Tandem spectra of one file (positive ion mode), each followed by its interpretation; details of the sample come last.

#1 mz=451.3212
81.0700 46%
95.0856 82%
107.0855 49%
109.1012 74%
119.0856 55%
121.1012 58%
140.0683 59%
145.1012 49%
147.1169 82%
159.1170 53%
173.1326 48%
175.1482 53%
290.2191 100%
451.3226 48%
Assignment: Composition C30H43O3+; not identified further. (p = 1.00). RT = 5.0 min.
Annotated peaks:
  81.0700: C6H9+
  95.0856: C7H11+
  107.0855: C8H11+
  109.1012: C8H13+
  119.0856: C9H11+
  145.1012: C11H13+
  147.1169: C11H15+
  159.1170: C12H15+
  173.1326: C13H17+
  175.1482: C13H19+
  451.3226: precursor

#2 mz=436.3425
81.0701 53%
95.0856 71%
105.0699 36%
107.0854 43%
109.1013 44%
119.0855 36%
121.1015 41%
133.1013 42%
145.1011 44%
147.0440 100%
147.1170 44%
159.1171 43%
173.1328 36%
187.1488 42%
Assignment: Tentative composition C26H46NO4+. This scan alone may not settle the call. (p = 0.83). RT = 5.0 min.
Annotated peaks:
  81.0701: C6H9+
  95.0856: C7H11+
  105.0699: C8H9+
  107.0854: C8H11+
  109.1013: C8H13+
  119.0855: C9H11+
  133.1013: C10H13+
  145.1011: C11H13+
  147.0440: C9H7O2+
  147.1170: C11H15+
  159.1171: C12H15+
  173.1328: C13H17+
  187.1488: C14H19+

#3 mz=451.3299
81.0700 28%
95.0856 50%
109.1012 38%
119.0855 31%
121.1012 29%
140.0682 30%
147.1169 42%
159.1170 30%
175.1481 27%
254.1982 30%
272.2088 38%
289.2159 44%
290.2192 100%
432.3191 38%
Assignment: Tentative composition C27H45O5+. The selected precursor is its M+2 isotope peak. (p = 0.52). RT = 5.0 min

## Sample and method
Sample origin: Mus musculus
Mass spectrometer: Q Exactive
Preparation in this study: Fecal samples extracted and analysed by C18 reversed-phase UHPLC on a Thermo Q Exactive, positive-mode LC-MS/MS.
Strain: C57BL/6N
Latitude and longitude as deposited: 42.06 N, 87.67 W
Treatment: control (no sleep disruption)
Method: C18 RP UHPLC, Q Exactive, positive mode
Time: day 2 of sleep disruption
Material: feces
Medium: regular chow diet
Study: ONR MouseStudy
